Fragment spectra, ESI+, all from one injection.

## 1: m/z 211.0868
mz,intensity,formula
168.0676,999,C11H8N2+•
169.0760,342,C11H9N2+ loss of C2H2O
211.0896,297,
196.0610,286,
197.0719,259,C12H9N2O+ loss of CH2
183.0867,195,
140.0475,162,
168.1093,111,
185.0708,100,C11H9N2O+ loss of C2H2
110.0339,95,
167.0583,95,
95.0691,94,
182.0894,89,
179.0577,87,
155.0710,86,
161.9554,86,
119.0546,84,
118.0504,75,
181.0782,75,
180.9138,73,
198.0771,69,
142.0669,67,
158.0106,64,
151.0624,47,
-> Ion C13H11N2O+, likely [M+H]+ of C13H10N2O; structure open. RT 127 s.
Structure candidates for C13H10N2O [M+H]+, most likely first: 1-Methoxyphenazine, COc1cccc2nc3ccccc3nc12, p=11%; 2-Methoxyphenazine, COc1ccc2nc3ccccc3nc2c1, p=9%; Pyocyanin, C[n+]1c2ccccc2nc2c([O-])cccc21, p=6%; not listed, p=74%

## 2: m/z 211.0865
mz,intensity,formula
168.0682,999,C11H8N2+•
211.0876,209,C13H11N2O+ (precursor)
183.0911,159,C12H11N2+ loss of CO
196.0644,156,C12H8N2O+•
169.0708,125,
117.0569,78,
182.0784,51,
167.0610,49,C11H7N2+ loss of C2H4O
181.0736,45,
140.0517,41,
196.0931,40,
197.0675,39,
184.0955,37,
153.0553,36,
52.0171,31,
115.0547,30,
156.0766,30,
51.9253,28,
185.0683,28,
92.0487,27,
192.1136,27,
194.0830,27,
118.9290,27,
76.9696,26,
128.0482,26,
185.0953,26,
47.9865,26,
141.0700,24,
-> [M+H]+ of C13H10N2O; probably Pyocyanin, C[n+]1c2ccccc2nc2c([O-])cccc21 or a near isomer. Likely class: Diazanaphthalenes. RT 153 s.
Structure candidates for C13H10N2O [M+H]+, most likely first: Pyocyanin, C[n+]1c2ccccc2nc2c([O-])cccc21, p=42%; not listed, p=58%

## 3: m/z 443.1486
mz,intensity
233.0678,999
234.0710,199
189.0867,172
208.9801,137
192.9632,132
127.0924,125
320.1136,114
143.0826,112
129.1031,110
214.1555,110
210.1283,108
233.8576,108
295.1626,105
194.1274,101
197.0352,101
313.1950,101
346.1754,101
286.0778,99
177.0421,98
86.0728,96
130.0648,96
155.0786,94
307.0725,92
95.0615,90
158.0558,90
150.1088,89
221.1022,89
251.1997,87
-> Fragments with one fitting formula: 130.0648 C9H8N+, 129.1031 C6H13N2O+, 95.0615 C5H7N2+. No confident formula. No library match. RT 161 s.

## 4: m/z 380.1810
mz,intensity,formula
187.1070,999,C8H15N2O3+ loss of C10H11NO3
142.0865,894,C7H12NO2+
127.0867,397,C6H11N2O+
120.0790,272,
188.1367,156,
141.1008,152,C7H13N2O+
86.0931,139,
163.0731,137,C8H9N3O+•
235.1270,137,C9H19N2O5+ loss of C9H7NO
378.2288,135,
92.9281,133,
110.0716,131,C5H8N3+
124.0713,122,
166.0643,122,C12H8N+
166.0925,122,
239.0139,120,
98.0224,116,C4H4NO2+
164.1054,114,
226.1137,114,
141.0027,112,
292.1582,112,
184.8305,110,
107.0519,108,
131.0483,108,C9H7O+
163.9119,106,
212.9355,106,
161.9961,103,
170.0821,101,C8H12NO3+
-> Ion C18H26N3O6+, likely [M+H]+ of C18H25N3O6; structure open. This scan alone may not settle the call. RT 199 s.
Structure candidates for C18H25N3O6 [M+H]+, most likely first: Asp-Val-Phe, CC(C)C(NC(=O)C(N)CC(=O)O)C(=O)NC(Cc1ccccc1)C(=O)O, p=31%; Val-Asp-Phe, CC(C)C(N)C(=O)NC(CC(=O)O)C(=O)NC(Cc1ccccc1)C(=O)O, p=3%; not listed, p=66%

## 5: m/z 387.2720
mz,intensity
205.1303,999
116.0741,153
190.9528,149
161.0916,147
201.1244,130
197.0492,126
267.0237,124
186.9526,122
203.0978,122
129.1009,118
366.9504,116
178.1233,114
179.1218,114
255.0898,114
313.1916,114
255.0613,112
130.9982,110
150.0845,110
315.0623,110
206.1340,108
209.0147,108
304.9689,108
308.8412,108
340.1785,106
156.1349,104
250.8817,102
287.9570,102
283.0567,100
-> Ion formula C20H36N4NaO2+; adduct and structure open. This scan alone may not settle the call. Much of the strong signal is not assigned to this ion. RT 244 s.

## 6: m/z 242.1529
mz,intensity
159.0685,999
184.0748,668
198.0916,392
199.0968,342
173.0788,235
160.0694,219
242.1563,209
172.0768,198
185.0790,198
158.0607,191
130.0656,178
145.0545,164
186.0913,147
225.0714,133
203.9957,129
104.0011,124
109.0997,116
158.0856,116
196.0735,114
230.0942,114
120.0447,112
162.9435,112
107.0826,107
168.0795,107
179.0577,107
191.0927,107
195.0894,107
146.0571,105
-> Neutral losses: C4H8 to 186.0913. Tentative formulas, best first: C16H20NO+, score 0.81. If right, neutral C16H19NO, [M+H]+. If C16H20NO+: peaks explained: 198.0916 C13H12NO+, 186.0913 C12H12NO+, 184.0748 C12H10NO+, 168.0795 C12H10N+, 158.0607 C10H8NO+, 130.0656 C9H8N+, 120.0447 C7H6NO+. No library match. RT 317 s.

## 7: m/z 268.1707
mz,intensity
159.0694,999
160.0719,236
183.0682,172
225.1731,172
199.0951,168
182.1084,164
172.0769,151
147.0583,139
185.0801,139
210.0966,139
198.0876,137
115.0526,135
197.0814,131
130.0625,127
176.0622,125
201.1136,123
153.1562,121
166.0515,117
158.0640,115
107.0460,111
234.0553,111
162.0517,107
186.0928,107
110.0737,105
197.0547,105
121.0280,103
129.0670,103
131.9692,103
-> Ion C18H22NO+, likely [M+H]+ of C18H21NO; structure open. Much of the strong signal is not assigned to this ion. RT 323 s.

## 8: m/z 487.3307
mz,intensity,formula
244.1692,999,C16H22NO+
285.0736,128,
224.1304,119,C15H16N2+•
181.0210,109,
159.1172,107,C12H15+
284.9326,105,
294.0062,105,
244.1302,103,
414.9078,102,
347.1023,96,
203.0516,93,
291.9070,91,
222.9268,88,
353.2135,88,
405.1712,86,
141.0536,84,
157.0653,82,C11H9O+
237.1584,82,C13H21N2O2+
235.0753,81,C16H11O2+
308.8622,81,
125.0274,79,
263.0241,77,
186.9173,75,
245.1794,75,
264.9263,75,
272.9321,75,
185.1036,70,
324.8901,67,
-> Tentative composition C32H43N2O2+. This scan alone may not settle the call. RT 326 s.

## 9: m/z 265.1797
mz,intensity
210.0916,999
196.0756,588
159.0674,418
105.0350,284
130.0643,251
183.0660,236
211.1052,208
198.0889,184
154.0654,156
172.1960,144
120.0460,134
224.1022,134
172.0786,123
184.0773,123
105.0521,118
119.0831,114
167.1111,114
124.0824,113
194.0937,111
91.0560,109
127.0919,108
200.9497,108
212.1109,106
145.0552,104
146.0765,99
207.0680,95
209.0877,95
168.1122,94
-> Tentative composition C16H25O3+. Much of the strong signal is not assigned to this ion. RT 364 s.

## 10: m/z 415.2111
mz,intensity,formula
119.0862,999,C9H11+
135.0790,382,
107.0856,175,C8H11+
321.2170,144,
397.2279,138,
117.0668,136,
111.0455,130,
120.0913,128,
279.1074,126,
103.0425,124,
115.9948,122,
368.1848,122,
219.0732,114,
227.0680,112,C12H12NaO3+ loss of C10H20O3
336.8574,110,
177.0923,108,
243.0658,108,
245.1248,108,
353.2057,108,C21H30NaO3+ loss of CH2O3
209.1180,106,C12H17O3+
223.1373,106,
133.0629,102,C7H10NaO+
205.8853,102,
327.1833,102,
144.0891,100,
263.0819,100,
279.0642,100,
171.0370,99,
-> Ion C22H32NaO6+, likely [M+Na]+ of C22H32O6; structure open. RT 369 s.
Structure candidates for C22H32O6 [M+Na]+, most likely first: CC(=O)OCC(=CC(=O)O)CCC1C(C=O)=CC(O)C2C(C)(C)CCCC12C, p=32%; not listed, p=68%

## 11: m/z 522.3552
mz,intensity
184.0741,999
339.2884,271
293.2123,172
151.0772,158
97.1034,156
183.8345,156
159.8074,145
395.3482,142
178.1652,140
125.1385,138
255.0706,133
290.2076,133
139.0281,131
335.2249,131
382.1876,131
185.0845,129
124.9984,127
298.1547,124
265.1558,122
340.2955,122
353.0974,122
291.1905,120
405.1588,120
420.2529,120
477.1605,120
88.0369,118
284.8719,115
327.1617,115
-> Tentative composition C26H53NO7P+. RT 414 s.

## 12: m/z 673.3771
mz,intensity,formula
673.3760,999,C32H58NaO13+ (precursor)
381.2601,433,
315.1048,298,
527.3170,272,C26H48NaO9+ loss of C6H10O4
503.2409,190,
382.2667,144,
316.1102,133,
211.1306,69,C10H20NaO3+
504.2521,69,
528.3201,66,
527.3727,46,
169.0481,44,
383.2614,39,C18H39O8+
357.1888,36,
361.6804,35,
358.1921,35,
148.0653,33,
136.1195,31,
171.0709,31,
497.1485,31,
310.3136,30,
86.0286,30,
250.1895,30,
179.8995,29,
272.1937,29,
409.0938,28,
508.0575,28,
153.1279,28,C10H17O+
-> Tentatively Rha-Rha-C10-C10, CCCCCCCC(CC(=O)O)OC(=O)CC(CCCCCCC)OC1OC(C)C(O)C(O)C1OC1OC(C)C(O)C(O)C1O or a related isomer (C32H58O13, [M+Na]+). Likely class: Fatty Acyls. RT 418 s.
Structure candidates for C32H58O13 [M+Na]+, most likely first: Rha-Rha-C10-C10, CCCCCCCC(CC(=O)O)OC(=O)CC(CCCCCCC)OC1OC(C)C(O)C(O)C1OC1OC(C)C(O)C(O)C1O, p=63%; CCCCCCCC(CC(=O)O)OC(=O)CC(CCCCCCC)OC1OC(C)C(O)C(OC2OC(C)C(O)C(O)C2O)C1O, p=6%; CCCCCCCC(CC(=O)O)OC(=O)CC(CCCCCCC)OC1(OC2OC(C)C(O)C(O)C2O)COC(C)C(O)C1O, p=5%; CCCCCC(C)C(CC(=O)O)OC(=O)CC(OC1OC(C)C(O)C(O)C1OC1OC(C)C(O)C(O)C1O)C(C)CCCCC, p=4%; not listed, p=22%

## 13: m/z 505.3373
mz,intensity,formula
153.1272,999,C10H17O+
135.1159,473,C10H15+
171.1376,357,C10H19O2+
189.1517,216,
95.0842,203,C7H11+
111.0783,145,
109.0996,119,
249.1781,111,
111.1172,108,C8H15+
125.1274,106,
461.1706,103,
503.3371,102,
446.2806,100,
321.2101,98,
173.0866,97,
305.2188,95,
81.0673,94,
107.0478,94,C7H7O+
185.0982,94,
266.9945,92,
365.3034,91,C23H41O3+ loss of C3H8O6
307.2015,89,
463.3117,89,
115.0697,87,
93.0681,86,
113.0825,86,
335.2034,86,C16H31O7+ loss of C10H18O2
187.1483,84,C14H19+
-> Tentatively Rha-C10-C10, CCCCCCCC(CC(=O)O)OC(=O)CC(CCCCCCC)OC1OC(C)C(O)C(O)C1O or a related isomer (C26H48O9, [M+H]+). RT 421 s.
Structure candidates for C26H48O9 [M+H]+, most likely first: Rha-C10-C10, CCCCCCCC(CC(=O)O)OC(=O)CC(CCCCCCC)OC1OC(C)C(O)C(O)C1O, p=42%; not listed, p=58%

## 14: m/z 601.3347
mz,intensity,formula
341.3059,999,C21H41O3+
342.3064,446,
173.0191,215,
193.0930,148,
518.3810,145,
245.0347,140,C13H10O3P+
317.0660,134,
321.2350,134,
321.2100,132,
291.1927,126,
565.3072,124,
145.0644,121,C10H9O+
335.1266,121,
97.1015,115,C7H13+
163.0579,113,
171.1021,113,C9H15O3+
174.1919,112,
341.3570,104,
155.0123,102,
190.0967,102,
262.0513,102,
323.2082,99,C15H31O7+
343.2223,97,C15H36O6P+
346.3249,97,
172.1359,96,
299.2096,96,
95.0809,94,
201.0539,94,C12H9O3+
-> Tentatively the lipid LPI 18:0 (C27H53O12P, [M+H]+). RT 443 s.

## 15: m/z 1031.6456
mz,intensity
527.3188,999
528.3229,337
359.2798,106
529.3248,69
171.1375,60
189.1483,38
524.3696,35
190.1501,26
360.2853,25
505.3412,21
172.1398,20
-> Tentative composition C52H96NaO18+. Much of the strong signal is not assigned to this ion. RT 452 s.

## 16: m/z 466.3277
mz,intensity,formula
294.3149,999,C20H40N+ loss of C3H9O6P
312.3281,483,C20H42NO+ loss of C3H7O5P
295.3199,276,
448.3130,246,
155.0076,194,
125.0006,181,C2H6O4P+
173.0773,157,
442.2237,155,
216.1409,152,
107.0847,150,C8H11+
271.1155,150,
332.1856,150,
97.0877,135,
161.1268,133,
197.1327,133,C15H17+
268.2137,128,
418.2951,128,
195.1839,126,
323.1865,126,
164.9267,124,
194.0802,122,C10H12NO3+
299.1475,122,
337.0398,122,
155.0859,115,C12H11+
98.9851,113,H4O4P+
84.0769,111,
449.3247,111,
166.0846,109,
-> Tentative composition C23H49NO6P+. RT 463 s.

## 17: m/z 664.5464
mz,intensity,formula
366.2979,999,C22H40NO3+
321.2414,503,C20H33O3+
367.3045,144,
322.2430,124,
349.2336,97,
377.2657,94,C23H37O4+
264.2730,90,
321.2884,90,
363.2469,88,
365.1366,84,
365.0944,76,
365.2547,73,
344.3143,71,C20H42NO3+
319.2274,65,C20H31O3+
324.2560,64,
343.2171,64,
311.2524,61,
335.2178,61,
363.1750,61,
337.1714,57,
310.3730,56,
338.1247,56,
371.2184,55,
142.9461,54,
243.0690,54,
259.1248,54,
451.1133,53,
137.0082,52,C3H5O6+
-> Tentative composition C40H74NO6+. This scan alone may not settle the call. RT 468 s.

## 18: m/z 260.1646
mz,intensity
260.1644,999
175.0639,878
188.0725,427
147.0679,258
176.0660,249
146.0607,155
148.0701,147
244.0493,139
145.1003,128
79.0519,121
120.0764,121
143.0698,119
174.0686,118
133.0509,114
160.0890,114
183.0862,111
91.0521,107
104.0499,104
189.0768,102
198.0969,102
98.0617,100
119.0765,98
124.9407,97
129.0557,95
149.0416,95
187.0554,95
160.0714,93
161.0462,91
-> Ion formula C16H22NO2+; adduct and structure open. RT 473 s.

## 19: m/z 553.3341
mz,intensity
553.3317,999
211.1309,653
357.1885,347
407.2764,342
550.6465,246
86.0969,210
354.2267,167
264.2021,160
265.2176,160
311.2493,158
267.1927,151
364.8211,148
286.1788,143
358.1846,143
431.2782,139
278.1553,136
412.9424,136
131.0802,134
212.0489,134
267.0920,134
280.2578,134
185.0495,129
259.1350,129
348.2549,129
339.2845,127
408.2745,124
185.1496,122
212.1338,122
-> Neutral losses: C6H10O4 to 407.2764. Fragments with one fitting formula: 131.0802 C5H11N2O2+, 86.0969 C5H12N+. Often a marker: 86.0969 (leucine or isoleucine immonium); isomers are possible. No confident formula. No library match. RT 477 s.

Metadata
Source: Pseudomonas aeruginosa
Instrument: maXis
Treatment: bicarbonate
Strain: PA14
Title: Bicarbonate and Pseudomonas 3D
